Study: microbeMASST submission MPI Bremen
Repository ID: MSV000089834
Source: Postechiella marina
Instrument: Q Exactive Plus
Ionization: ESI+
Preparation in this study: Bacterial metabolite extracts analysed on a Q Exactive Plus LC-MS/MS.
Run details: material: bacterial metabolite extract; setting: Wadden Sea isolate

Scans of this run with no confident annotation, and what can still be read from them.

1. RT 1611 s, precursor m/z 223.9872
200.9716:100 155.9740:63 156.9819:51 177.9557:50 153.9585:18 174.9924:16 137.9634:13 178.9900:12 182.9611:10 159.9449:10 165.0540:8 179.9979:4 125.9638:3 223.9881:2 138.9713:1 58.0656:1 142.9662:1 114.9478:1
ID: Likely inorganic or metal-containing ion.

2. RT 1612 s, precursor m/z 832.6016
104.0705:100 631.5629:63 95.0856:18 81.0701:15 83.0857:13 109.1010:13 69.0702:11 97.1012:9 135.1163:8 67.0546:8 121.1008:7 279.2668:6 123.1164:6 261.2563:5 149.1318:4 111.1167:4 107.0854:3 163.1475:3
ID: Fragments with one fitting formula: 135.1163 C10H15+, 123.1164 C9H15+, 121.1008 C9H13+, 109.1010 C8H13+, 104.0705 C4H10NO2+, 97.1012 C7H13+, 95.0856 C7H11+, 83.0857 C6H11+, 81.0701 C6H9+, 69.0702 C5H9+, 67.0546 C5H7+.

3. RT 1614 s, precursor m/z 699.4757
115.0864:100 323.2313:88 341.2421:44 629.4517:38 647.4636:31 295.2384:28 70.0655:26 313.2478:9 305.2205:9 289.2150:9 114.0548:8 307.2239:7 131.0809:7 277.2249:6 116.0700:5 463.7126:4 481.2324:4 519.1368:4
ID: Candidate ion formulas, none certain: C37H67N2O10+ (score 0.15, explains 89%). Fragments with one fitting formula: 131.0809 C5H11N2O2+, 116.0700 C5H10NO2+, 115.0864 C5H11N2O+, 114.0548 C5H8NO2+, 70.0655 C4H8N+.

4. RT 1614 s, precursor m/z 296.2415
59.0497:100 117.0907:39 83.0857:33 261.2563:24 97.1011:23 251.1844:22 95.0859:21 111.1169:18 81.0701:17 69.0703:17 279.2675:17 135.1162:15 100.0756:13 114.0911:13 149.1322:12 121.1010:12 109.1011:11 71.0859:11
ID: Tentative composition C14H34NO5+. This scan alone may not settle the call.
Peak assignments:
m/z 251.1844 C12H27O5+ loss of C2H7N
m/z 149.1322 C11H17+
m/z 135.1162 C10H15+
m/z 121.1010 C9H13+
m/z 117.0907 C6H13O2+
m/z 111.1169 C8H15+
m/z 109.1011 C8H13+
m/z 97.1011 C7H13+
m/z 95.0859 C7H11+
m/z 83.0857 C6H11+
m/z 81.0701 C6H9+
m/z 71.0859 C5H11+
m/z 69.0703 C5H9+
m/z 59.0497 C3H7O+
Ranked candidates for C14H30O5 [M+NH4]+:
CCOCC(C)OCC(C)OCC(C)OCC(C)O, p=0.17
2-[2-[2-(2-ethoxypropoxy)propoxy]propoxy]propan-1-ol, CCOC(C)COC(C)COC(C)COC(C)CO, p=0.05
other, p=0.78

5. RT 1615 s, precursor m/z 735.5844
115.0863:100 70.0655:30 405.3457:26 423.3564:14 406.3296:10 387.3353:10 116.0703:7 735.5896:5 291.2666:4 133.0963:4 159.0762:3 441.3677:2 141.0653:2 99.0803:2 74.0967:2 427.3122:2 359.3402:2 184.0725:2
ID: Likely formula C43H78N2O7 ([M+H]+, ion C43H79N2O7+). Likely class: Carboxylic acids and derivatives.
Peak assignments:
m/z 735.5896 C43H79N2O7+ (precursor)
m/z 423.3564 C25H47N2O3+
m/z 406.3296 C25H44NO3+
m/z 405.3457 C25H45N2O2+
m/z 387.3353 C25H43N2O+
m/z 291.2666 C20H35O+
m/z 116.0703 C5H10NO2+
m/z 115.0863 C5H11N2O+
m/z 70.0655 C4H8N+

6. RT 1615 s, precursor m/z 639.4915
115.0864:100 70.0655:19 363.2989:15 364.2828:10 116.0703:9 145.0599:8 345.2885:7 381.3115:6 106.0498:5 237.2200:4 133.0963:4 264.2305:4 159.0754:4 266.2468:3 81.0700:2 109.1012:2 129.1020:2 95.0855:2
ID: [M+H]+ of C36H66N2O7; a weak lead is CCCC=CC(CCCCCCC(=O)NCC(=O)NC(CO)C(=O)O)OC(=O)CCCCCCCCCCCCCCCCC or something close to it. Likely class: Carboxylic acids and derivatives.
Peak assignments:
m/z 381.3115 C22H41N2O3+
m/z 364.2828 C22H38NO3+
m/z 363.2989 C22H39N2O2+
m/z 345.2885 C22H37N2O+
m/z 237.2200 C16H29O+
m/z 145.0599 C5H9N2O3+
m/z 133.0963 C5H13N2O2+
m/z 116.0703 C5H10NO2+
m/z 115.0864 C5H11N2O+
m/z 106.0498 C3H8NO3+
m/z 70.0655 C4H8N+

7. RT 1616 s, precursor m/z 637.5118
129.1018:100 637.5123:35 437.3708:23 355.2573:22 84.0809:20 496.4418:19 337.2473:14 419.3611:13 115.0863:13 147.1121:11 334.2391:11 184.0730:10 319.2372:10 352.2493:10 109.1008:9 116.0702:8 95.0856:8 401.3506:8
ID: Likely formula C37H68N2O6 ([M+H]+, ion C37H69N2O6+).
Peak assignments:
m/z 637.5123 C37H69N2O6+ (precursor)
m/z 419.3611 C26H47N2O2+
m/z 401.3506 C26H45N2O+
m/z 355.2573 C19H35N2O4+
m/z 337.2473 C19H33N2O3+
m/z 334.2391 C23H30N2+•
m/z 319.2372 C19H31N2O2+
m/z 184.0730 C9H12O4+•
m/z 147.1121 C6H15N2O2+
m/z 129.1018 C6H13N2O+
m/z 116.0702 C5H10NO2+
m/z 115.0863 C5H11N2O+
m/z 109.1008 C8H13+
m/z 95.0856 C7H11+
m/z 84.0809 C5H10N+

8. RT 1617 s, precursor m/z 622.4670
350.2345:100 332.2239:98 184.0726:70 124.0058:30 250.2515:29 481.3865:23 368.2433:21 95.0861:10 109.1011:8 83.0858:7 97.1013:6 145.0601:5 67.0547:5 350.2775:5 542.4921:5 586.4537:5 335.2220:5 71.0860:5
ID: Fragments with one fitting formula: 145.0601 C5H9N2O3+, 109.1011 C8H13+, 97.1013 C7H13+, 83.0858 C6H11+, 67.0547 C5H7+.

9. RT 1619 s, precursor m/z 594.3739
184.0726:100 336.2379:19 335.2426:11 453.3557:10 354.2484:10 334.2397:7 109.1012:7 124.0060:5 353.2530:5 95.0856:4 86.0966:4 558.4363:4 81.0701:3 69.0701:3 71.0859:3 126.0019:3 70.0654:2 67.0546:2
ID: Tentative composition C29H57NO9P+. Likely class: Glycerophospholipids.
Peak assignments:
m/z 453.3557 C27H49O5+
m/z 336.2379 C16H34NO6+
m/z 335.2426 C17H35O6+
m/z 184.0726 C5H15NO4P+
m/z 109.1012 C8H13+
m/z 95.0856 C7H11+
m/z 86.0966 C5H12N+
